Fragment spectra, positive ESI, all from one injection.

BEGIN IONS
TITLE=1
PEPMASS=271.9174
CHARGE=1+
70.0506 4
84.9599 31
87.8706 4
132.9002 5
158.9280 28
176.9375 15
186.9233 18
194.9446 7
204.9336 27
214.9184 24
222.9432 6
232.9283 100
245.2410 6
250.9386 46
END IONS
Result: Likely inorganic or metal-containing ion. (p = 0.80). Retention 0.2 min.

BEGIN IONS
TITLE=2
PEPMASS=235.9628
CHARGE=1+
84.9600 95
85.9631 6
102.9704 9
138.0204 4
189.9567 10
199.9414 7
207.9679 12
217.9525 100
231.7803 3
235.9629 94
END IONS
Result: Likely inorganic or metal-containing ion. (p = 0.80). Retention 0.2 min.

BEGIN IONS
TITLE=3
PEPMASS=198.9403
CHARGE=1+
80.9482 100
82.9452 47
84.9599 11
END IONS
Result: Likely inorganic or metal-containing ion. (p = 0.80). Retention 0.2 min.

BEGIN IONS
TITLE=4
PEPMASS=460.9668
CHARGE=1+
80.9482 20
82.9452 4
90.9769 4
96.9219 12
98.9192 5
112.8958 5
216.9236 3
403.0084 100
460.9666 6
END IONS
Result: Likely inorganic or metal-containing ion. (p = 0.80). Retention 0.3 min.

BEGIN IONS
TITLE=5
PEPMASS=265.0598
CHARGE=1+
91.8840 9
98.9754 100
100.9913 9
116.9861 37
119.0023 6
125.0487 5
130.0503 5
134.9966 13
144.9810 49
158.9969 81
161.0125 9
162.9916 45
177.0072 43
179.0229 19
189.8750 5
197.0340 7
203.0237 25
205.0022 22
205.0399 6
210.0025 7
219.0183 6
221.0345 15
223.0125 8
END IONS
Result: Likely calcium adduct ion: CaC6H15N3O6+. (p = 0.59). Retention 0.4 min.

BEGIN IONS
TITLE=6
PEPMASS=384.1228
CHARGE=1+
86.0452 7
87.0265 10 C4H7S+
107.0492 16 C7H7O+
113.0348 10 C4H5N2O2+
114.0370 13 C5H8NS+
159.1585 8
160.0434 50 C6H10NO2S+
163.0873 7 C9H11N2O+
188.1154 6
189.0697 100
191.0816 8 C10H11N2O2+ (C6H11NO4S lost)
218.0418 7 C6H8N3O6+ (C10H14S lost)
229.0648 13 C9H13N2O3S+ (C7H9NO3 lost)
277.1028 10 C14H17N2O2S+ (C2H5NO4 lost)
289.9664 7
323.1068 53 C15H19N2O4S+ (CH3NO2 lost)
367.0951 7 C16H19N2O6S+ (NH3 lost)
END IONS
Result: Tentatively amoxicilloic acid, CC1(C)SC(C(NC(=O)C(N)c2ccc(O)cc2)C(=O)O)NC1C(=O)O or a related isomer (C16H21N3O6S, [M+H]+). This scan alone may not settle the call. (p = 0.54). Retention 0.4 min.
Possible structures for C16H21N3O6S [M+H]+ (probability): amoxicilloic acid, CC1(C)SC(C(NC(=O)C(N)c2ccc(O)cc2)C(=O)O)NC1C(=O)O: 0.54; other: 0.46

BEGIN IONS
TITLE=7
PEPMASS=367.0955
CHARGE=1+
52.0252 4
54.9648 4
64.8821 4
69.0451 8 C3H5N2+
87.0267 9 C4H7S+
91.8850 10
107.0493 18 C7H7O+
113.0346 6 C4H5N2O2+
114.0375 13 C5H8NS+
122.0600 6 C7H8NO+
126.0377 9 C6H8NS+
128.0531 8 C6H10NS+
128.8983 6
136.0754 8 C8H10NO+
143.0639 7 C6H11N2S+
160.0430 76 C6H10NO2S+
163.0866 7 C9H11N2O+
174.0574 6 C7H12NO2S+ (C9H7NO4 lost)
183.0586 5 C8H11N2OS+ (C8H8O5 lost)
189.0694 100
191.0819 6 C10H11N2O2+ (C6H8O4S lost)
198.9999 6
201.0709 6
235.0726 10 C11H11N2O4+ (C5H8O2S lost)
323.1077 18 C15H19N2O4S+ (CO2 lost)
349.0855 10 C16H17N2O5S+ (H2O lost)
END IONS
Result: C16H19N2O6S+; most likely C16H18N2O6S as [M+H]+. No structure assigned. (p = 0.90). Retention 0.4 min.

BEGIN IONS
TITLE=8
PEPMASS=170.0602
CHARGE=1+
51.4249 5
65.3551 5
71.7289 5
81.3178 5
84.4996 6
115.0540 13 C9H7+ (C2HNO lost)
142.0654 19 C10H8N+ (CO lost)
170.0602 100 C11H8NO+ (precursor)
END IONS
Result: Composition C11H8NO+; not identified further. (p = 1.00). Retention 0.7 min.
Possible structures (probability): 3-amino-2-naphthoic acid, Nc1cc2ccccc2cc1C(=O)O as [M+H-H2O]+: 0.13; Indoleacrylic acid, O=C(O)C=Cc1c[nH]c2ccccc12 as [M+H-H2O]+: 0.04; pyrrolo[1,2-a]indol-4-one, O=C1c2ccccc2-n2cccc21 as [M+H]+: 0.04; 2H-indeno[1,2-c]pyrrol-4-one, O=C1c2ccccc2-c2c[nH]cc21 as [M+H]+: 0.03; 1H-indeno[1,2-b]pyrrol-4-one, O=C1c2ccccc2-c2[nH]ccc21 as [M+H]+: 0.03; other: 0.73

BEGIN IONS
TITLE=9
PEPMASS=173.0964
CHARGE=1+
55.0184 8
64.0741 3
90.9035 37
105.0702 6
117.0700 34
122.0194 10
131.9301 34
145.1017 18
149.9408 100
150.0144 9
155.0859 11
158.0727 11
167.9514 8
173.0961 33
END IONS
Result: Composition C12H13O+; not identified further. May be an in-source fragment. Some main peaks are unassigned, so the spectrum may be mixed. Retention 2.5 min.

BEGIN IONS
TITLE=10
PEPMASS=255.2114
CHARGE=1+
93.0700 5 C7H9+ (C12H18 lost)
95.0857 5 C7H11+ (C12H16 lost)
105.0705 5 C8H9+ (C11H18 lost)
109.1013 9 C8H13+ (C11H14 lost)
133.1017 5 C10H13+ (C9H14 lost)
145.1013 13 C11H13+ (C8H14 lost)
147.1171 27 C11H15+ (C8H12 lost)
155.1930 4
159.1169 23 C12H15+ (C7H12 lost)
173.1324 12 C13H17+ (C6H10 lost)
207.9125 4
210.9956 8
232.9280 6
255.2113 100 C19H27+ (precursor)
END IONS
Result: Tentatively androst-5-en-3beta,17beta-diol, CC12CCC(O)CC1=CCC1C2CCC2(C)C(O)CCC12 or a related isomer (C19H30O2, [M+H-2H2O]+). Class: Steroids and steroid derivatives. (p = 0.53). Retention 2.5 min.
Possible structures for C19H30O2 [M+H-2H2O]+ (probability): androst-5-en-3beta,17beta-diol, CC12CCC(O)CC1=CCC1C2CCC2(C)C(O)CCC12: 0.38; CC12C=CCC1C1C(O)CC3CC(O)CCC3(C)C1CC2: 0.13; Cetadiol, CC12CCC3C(CC=C4CC(O)CCC43C)C1CC(O)C2: 0.05; other: 0.44

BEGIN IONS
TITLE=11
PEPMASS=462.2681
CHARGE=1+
81.0701 10 C6H9+
95.0857 10 C7H11+
105.0700 7 C8H9+
107.0859 12 C8H11+
119.0855 9 C9H11+
126.0222 100 C2H8NO3S+
133.1011 9 C10H13+
145.1013 12 C11H13+
147.1170 9 C11H15+
157.1021 11 C12H13+
159.1172 20 C12H15+
171.1172 8 C13H15+
183.1175 7 C14H15+
185.1334 12 C14H17+
199.1484 21 C15H19+
208.0639 26 C7H14NO4S+
209.1327 43 C16H17+
211.1486 10 C16H19+
213.1639 24 C16H21+
223.1488 8 C17H19+
225.1634 9 C17H21+
227.1437 36 C16H19O+
227.1792 14 C17H23+
229.1589 7 C16H21O+
241.1958 8 C18H25+
319.2420 48 C24H31+ (C2H9NO4S lost)
337.2533 88 C24H33O+ (C2H7NO3S lost)
462.2677 74 C26H40NO4S+ (precursor)
END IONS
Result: Ion formula probably C26H40NO4S+. (p = 0.64). Retention 2.7 min.

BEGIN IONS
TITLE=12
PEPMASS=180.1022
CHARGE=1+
56.9653 7
91.8820 5
97.9911 4
113.9640 4
116.0018 4
120.0809 14 C8H10N+ (C2H4O2 lost)
121.0887 9 C8H11N+•
134.0125 4
138.0914 14 C8H12NO+ (C2H2O lost)
155.9752 6
162.0915 8 C10H12NO+ (H2O lost)
180.1022 100 C10H14NO2+ (precursor)
END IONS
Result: Ion formula probably C10H14NO2+. The call may need more than this one scan. (p = 0.83). Retention 2.8 min.

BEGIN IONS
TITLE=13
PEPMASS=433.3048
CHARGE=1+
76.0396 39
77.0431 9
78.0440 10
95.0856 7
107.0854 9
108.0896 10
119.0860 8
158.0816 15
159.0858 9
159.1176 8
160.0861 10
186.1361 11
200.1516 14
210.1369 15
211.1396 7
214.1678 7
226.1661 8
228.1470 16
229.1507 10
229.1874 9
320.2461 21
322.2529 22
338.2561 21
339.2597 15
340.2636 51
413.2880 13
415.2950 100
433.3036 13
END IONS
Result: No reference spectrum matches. Candidate ion formulas, none certain: C23H42N2NaO4+ 0.09. Mass differences fit H2O to 415.2950. Small ions: 159.1176 C12H15+, 119.0860 C9H11+, 107.0854 C8H11+, 95.0856 C7H11+, 76.0396 C2H6NO2+. Retention 3.1 min.

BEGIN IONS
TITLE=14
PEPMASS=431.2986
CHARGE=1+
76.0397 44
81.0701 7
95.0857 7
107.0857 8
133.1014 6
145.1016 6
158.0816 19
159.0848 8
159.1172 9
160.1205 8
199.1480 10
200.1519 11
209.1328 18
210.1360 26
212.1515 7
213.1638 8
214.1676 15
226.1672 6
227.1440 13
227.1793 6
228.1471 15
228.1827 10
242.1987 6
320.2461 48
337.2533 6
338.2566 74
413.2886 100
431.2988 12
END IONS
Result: Composition C26H40NO4+; not identified further. What was isolated is the M+1 isotope of that ion. Retention 3.1 min.

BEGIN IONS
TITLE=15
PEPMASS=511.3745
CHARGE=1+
76.0394 15 C2H6NO2+
85.0653 7 C5H9O+
91.8855 16
158.0814 18 C7H12NO3+
209.1332 15 C16H17+
268.9270 7
295.2435 7
319.2429 31
333.6706 8
337.2528 56
412.2849 100 C26H38NO3+ (C2H13NO3 lost)
430.2935 33 C26H40NO4+ (C2H11NO2 lost)
480.3135 8
END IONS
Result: C28H51N2O6+; most likely C28H47NO6 as [M+NH4]+. No structure assigned. Class: Steroids and steroid derivatives. (p = 0.81). Retention 3.1 min.
Possible structures for C28H47NO6 [M+NH4]+ (probability): CCOC(=O)CNC(=O)CCC(C)C1CCC2C3C(O)CC4CC(O)CCC4(C)C3CC(O)C12C: 0.30; other: 0.70

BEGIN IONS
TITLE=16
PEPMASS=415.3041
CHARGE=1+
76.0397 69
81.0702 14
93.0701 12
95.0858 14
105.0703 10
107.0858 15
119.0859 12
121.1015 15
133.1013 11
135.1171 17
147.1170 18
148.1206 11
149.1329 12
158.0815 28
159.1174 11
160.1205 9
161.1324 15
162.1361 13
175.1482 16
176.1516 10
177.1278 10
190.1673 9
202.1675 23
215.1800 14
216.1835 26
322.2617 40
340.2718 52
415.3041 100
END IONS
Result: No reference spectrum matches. Formula: undetermined. Mass differences fit C2H5NO2 to 340.2718. Small ions: 161.1324 C12H17+, 159.1174 C12H15+, 149.1329 C11H17+, 147.1170 C11H15+, 135.1171 C10H15+, 133.1013 C10H13+, 121.1015 C9H13+, 119.0859 C9H11+, 107.0858 C8H11+, 105.0703 C8H9+, 95.0858 C7H11+, 93.0701 C7H9+, 81.0702 C6H9+, 76.0397 C2H6NO2+. Retention 3.1 min.

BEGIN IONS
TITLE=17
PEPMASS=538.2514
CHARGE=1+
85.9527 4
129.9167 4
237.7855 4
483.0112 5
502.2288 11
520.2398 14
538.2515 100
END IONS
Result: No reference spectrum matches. Formula: undetermined. Mass differences fit H2O to 520.2398, 2 H2O to 502.2288. Retention 3.2 min.

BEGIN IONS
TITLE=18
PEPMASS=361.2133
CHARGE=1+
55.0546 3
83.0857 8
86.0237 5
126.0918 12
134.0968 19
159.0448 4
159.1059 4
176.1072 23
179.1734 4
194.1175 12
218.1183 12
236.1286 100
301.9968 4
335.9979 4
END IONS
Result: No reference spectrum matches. Candidate ion formulas, none certain: C20H29N2O4+ 0.59. Top candidate: [M+H]+ of C20H28N2O4. Under C20H29N2O4+: assigned ions: 236.1286 C13H18NO3+, 218.1183 C13H16NO2+, 194.1175 C11H16NO2+, 176.1072 C11H14NO+, 159.0448 C10H7O2+, 134.0968 C9H12N+, 126.0918 C7H12NO+, 86.0237 C3H4NO2+, 83.0857 C6H11+. Retention 3.5 min.

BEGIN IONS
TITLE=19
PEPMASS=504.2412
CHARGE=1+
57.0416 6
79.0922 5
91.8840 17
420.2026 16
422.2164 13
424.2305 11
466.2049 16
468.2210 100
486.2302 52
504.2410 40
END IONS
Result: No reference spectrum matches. Candidate ion formulas, none certain: C21H39NNaO11+ 0.68; C27H38NO6S+ 0.26. Top candidate: [M+Na]+ of C21H39NO11. Under C21H39NNaO11+: peaks explained: 486.2302 C21H37NNaO10+, 424.2305 C20H35NNaO7+. Mass differences fit H2O to 486.2302, 2 H2O to 468.2210. Retention 3.8 min.

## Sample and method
Organism: Homo sapiens
Instrument: Q Exactive
Study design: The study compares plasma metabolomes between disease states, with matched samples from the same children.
Material: blood plasma
Method: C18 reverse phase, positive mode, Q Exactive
Clinical group: Kawasaki disease, acute illness
Extract: methanol-water 4:1
Data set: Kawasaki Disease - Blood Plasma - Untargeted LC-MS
